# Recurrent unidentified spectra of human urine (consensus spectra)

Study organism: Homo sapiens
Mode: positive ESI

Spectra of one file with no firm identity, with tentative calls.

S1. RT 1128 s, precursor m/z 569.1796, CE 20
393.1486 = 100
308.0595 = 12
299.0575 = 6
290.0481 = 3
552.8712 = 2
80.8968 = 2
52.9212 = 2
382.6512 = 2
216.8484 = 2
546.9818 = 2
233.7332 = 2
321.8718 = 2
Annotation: Ion formula probably C25H33N2O11S+. Confidence 0.62.
Assigned peaks: 393.1486 C19H25N2O5S+; 308.0595 C14H14NO5S+

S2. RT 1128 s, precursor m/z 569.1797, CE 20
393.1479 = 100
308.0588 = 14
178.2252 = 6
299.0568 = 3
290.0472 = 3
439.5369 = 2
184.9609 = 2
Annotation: Ion formula probably C25H33N2O11S+. Confidence 0.62.
Assigned peaks: 393.1479 C19H25N2O5S+; 308.0588 C14H14NO5S+

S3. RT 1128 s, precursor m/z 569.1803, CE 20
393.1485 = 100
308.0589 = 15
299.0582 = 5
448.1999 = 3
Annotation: Ion formula probably C25H33N2O11S+. Confidence 0.62.
Assigned peaks: 393.1485 C19H25N2O5S+; 308.0589 C14H14NO5S+

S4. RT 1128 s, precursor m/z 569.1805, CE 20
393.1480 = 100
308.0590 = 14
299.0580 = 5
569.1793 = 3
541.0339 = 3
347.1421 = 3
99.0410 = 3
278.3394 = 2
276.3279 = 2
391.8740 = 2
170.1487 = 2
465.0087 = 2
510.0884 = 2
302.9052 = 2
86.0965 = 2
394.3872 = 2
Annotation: Ion formula probably C25H33N2O11S+. Confidence 0.62.
Assigned peaks: 569.1793 C25H33N2O11S+ precursor; 393.1480 C19H25N2O5S+; 308.0590 C14H14NO5S+

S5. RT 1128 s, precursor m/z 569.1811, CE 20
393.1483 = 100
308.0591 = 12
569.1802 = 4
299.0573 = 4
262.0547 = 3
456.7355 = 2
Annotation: Ion formula probably C25H33N2O11S+. Confidence 0.62.
Assigned peaks: 569.1802 C25H33N2O11S+ precursor; 393.1483 C19H25N2O5S+; 308.0591 C14H14NO5S+

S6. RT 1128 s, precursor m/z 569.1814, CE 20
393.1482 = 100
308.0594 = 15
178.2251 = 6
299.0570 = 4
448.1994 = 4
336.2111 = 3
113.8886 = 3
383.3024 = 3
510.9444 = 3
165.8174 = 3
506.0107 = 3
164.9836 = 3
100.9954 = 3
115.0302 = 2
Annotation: Ion formula probably C25H33N2O11S+. Confidence 0.62.
Assigned peaks: 393.1482 C19H25N2O5S+; 308.0594 C14H14NO5S+

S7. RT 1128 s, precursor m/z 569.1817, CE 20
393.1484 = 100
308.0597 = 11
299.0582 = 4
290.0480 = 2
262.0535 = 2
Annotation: Ion formula probably C25H33N2O11S+. Confidence 0.62.
Assigned peaks: 393.1484 C19H25N2O5S+; 308.0597 C14H14NO5S+

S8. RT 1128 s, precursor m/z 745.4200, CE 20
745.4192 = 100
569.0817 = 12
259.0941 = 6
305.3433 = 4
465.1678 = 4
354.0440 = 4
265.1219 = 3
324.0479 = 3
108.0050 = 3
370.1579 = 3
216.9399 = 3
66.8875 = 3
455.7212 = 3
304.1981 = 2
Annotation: Ion formula probably C32H66NaO17+. Another ion of the same compound would help confirm this.

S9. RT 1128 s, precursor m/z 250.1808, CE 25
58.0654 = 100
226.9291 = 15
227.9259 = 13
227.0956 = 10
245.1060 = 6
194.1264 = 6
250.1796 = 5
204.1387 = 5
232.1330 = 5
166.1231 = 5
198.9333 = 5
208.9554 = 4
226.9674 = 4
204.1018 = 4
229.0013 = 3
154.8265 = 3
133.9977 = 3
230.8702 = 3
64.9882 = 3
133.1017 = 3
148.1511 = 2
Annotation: [M+H]+ of C15H23NO2; best candidate, uncertain: N,O-Desmethyltramadol, CN(C)CC1CCCCC1(O)c1cccc(O)c1. Confidence 0.68.
Candidates for C15H23NO2 [M+H]+, with the chance of each: 68% N,O-Desmethyltramadol, CN(C)CC1CCCCC1(O)c1cccc(O)c1; 32% other
Assigned peaks: 250.1796 C15H24NO2+ precursor; 204.1387 C13H18NO+; 166.1231 C10H16NO+; 58.0654 C3H8N+

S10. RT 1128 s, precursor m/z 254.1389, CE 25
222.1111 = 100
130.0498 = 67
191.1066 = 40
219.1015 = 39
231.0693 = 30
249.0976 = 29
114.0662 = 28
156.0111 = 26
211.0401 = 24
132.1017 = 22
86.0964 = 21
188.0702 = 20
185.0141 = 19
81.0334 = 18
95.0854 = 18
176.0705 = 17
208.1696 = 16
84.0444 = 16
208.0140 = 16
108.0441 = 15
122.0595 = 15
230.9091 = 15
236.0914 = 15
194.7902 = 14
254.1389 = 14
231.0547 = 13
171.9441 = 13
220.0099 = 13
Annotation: Ion formula probably C13H20NO4+.

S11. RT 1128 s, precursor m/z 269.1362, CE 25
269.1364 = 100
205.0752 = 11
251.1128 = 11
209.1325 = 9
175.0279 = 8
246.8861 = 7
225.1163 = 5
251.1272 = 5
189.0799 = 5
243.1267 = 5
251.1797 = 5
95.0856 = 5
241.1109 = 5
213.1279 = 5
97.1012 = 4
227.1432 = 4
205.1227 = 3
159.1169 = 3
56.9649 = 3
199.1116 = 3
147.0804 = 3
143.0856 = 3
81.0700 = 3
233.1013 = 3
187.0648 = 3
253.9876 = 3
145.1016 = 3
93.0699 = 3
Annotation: By mass alone: 159.1169 C12H15+, 145.1016 C11H13+, 143.0856 C11H11+, 97.1012 C7H13+, 95.0856 C7H11+, 93.0699 C7H9+, 81.0700 C6H9+.

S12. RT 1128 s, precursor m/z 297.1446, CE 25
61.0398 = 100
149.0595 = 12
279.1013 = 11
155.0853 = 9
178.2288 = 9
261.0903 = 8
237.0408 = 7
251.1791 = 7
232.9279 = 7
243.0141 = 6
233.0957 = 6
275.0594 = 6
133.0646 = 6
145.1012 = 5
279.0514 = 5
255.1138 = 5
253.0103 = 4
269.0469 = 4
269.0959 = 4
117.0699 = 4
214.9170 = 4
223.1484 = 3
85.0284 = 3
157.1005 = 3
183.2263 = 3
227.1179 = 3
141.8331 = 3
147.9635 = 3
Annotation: Ion formula probably C14H21N2O5+. This spectrum alone may not be enough to confirm it. Confidence 0.62.
Assigned peaks: 155.0853 C12H11+; 149.0595 C9H9O2+; 145.1012 C11H13+; 133.0646 C9H9O+

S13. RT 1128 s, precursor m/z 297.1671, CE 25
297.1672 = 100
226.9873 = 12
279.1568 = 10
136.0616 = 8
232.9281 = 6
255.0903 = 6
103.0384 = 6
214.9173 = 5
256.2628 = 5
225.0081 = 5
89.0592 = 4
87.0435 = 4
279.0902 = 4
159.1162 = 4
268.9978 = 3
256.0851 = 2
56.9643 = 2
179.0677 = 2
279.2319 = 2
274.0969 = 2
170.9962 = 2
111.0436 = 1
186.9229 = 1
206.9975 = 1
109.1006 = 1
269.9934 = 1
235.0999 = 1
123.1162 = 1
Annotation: Ion formula C14H26NaO5+; adduct and structure open. Possibly formed in the source.

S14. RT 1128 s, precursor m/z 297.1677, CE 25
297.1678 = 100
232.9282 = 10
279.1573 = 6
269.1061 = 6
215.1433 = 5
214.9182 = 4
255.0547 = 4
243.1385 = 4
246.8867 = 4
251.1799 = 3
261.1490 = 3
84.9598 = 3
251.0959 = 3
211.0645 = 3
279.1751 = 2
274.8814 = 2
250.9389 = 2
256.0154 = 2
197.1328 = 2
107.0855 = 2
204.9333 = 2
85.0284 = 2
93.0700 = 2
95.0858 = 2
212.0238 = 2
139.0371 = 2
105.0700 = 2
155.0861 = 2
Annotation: Ion formula probably C14H26NaO5+. Possibly formed in the source.

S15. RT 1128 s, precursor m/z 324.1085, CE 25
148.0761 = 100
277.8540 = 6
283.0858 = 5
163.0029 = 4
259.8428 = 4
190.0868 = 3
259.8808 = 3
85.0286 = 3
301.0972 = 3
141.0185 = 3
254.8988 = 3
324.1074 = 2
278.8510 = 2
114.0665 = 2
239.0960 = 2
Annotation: Ion C15H18NO7+, likely [M+H]+ of C15H17NO7; structure open. Class: Organooxygen compounds. This scan alone may not settle the call. Confidence 0.92.
Assigned peaks: 324.1074 C15H18NO7+ precursor; 148.0761 C9H10NO+

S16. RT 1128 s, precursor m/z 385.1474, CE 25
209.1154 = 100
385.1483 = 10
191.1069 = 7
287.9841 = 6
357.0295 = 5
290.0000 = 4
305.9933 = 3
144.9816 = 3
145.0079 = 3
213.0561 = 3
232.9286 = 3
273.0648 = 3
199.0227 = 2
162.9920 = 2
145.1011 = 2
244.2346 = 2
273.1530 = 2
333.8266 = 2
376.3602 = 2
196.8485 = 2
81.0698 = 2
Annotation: Ion C16H26NaO9+, likely [M+Na]+ of C16H26O9; structure open. This scan alone may not settle the call. Confidence 0.91.
Assigned peaks: 385.1483 C16H26NaO9+ precursor; 209.1154 C10H18NaO3+; 191.1069 C12H15O2+

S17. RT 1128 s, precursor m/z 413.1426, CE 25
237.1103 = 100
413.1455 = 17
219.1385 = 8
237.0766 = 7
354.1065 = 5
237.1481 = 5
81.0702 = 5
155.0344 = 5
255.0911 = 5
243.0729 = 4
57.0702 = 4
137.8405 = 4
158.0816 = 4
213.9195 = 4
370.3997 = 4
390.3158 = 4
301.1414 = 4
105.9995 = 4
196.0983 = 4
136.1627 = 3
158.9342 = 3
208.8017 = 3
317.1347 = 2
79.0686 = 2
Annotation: Ion C17H26NaO10+, likely [M+Na]+ of C17H26O10; structure open. Confidence 0.70.
Assigned peaks: 413.1455 C17H26NaO10+ precursor; 237.1481 C14H21O3+; 237.1103 C11H18NaO4+; 237.0766 C12H13O5+; 219.1385 C14H19O2+; 155.0344 C7H7O4+; 81.0702 C6H9+; 57.0702 C4H9+

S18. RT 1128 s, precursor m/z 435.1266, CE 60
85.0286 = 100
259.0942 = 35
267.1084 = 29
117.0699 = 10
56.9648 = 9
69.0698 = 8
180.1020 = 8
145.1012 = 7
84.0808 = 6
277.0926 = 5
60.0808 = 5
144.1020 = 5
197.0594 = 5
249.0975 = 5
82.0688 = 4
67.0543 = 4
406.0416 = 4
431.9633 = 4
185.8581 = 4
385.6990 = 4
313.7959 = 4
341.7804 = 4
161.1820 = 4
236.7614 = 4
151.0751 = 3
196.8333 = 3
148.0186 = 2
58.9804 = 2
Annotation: Ion formula probably C19H24NaO10+. This scan alone may not settle the call. Confidence 0.75.
Assigned peaks: 277.0926 C11H17O8+; 267.1084 C10H19O8+; 259.0942 C13H16NaO4+; 249.0975 C10H17O7+; 197.0594 C13H9O2+; 145.1012 C11H13+; 117.0699 C9H9+; 85.0286 C4H5O2+; 69.0698 C5H9+; 67.0543 C5H7+

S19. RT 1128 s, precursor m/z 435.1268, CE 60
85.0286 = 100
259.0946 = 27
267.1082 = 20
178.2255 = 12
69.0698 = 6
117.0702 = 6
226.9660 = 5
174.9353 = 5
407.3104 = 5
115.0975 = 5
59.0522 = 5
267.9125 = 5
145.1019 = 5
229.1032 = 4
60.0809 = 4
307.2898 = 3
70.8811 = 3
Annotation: Ion formula probably C19H24NaO10+. This scan alone may not settle the call. Confidence 0.75.
Assigned peaks: 267.1082 C10H19O8+; 259.0946 C13H16NaO4+; 145.1019 C11H13+; 117.0702 C9H9+; 85.0286 C4H5O2+; 69.0698 C5H9+
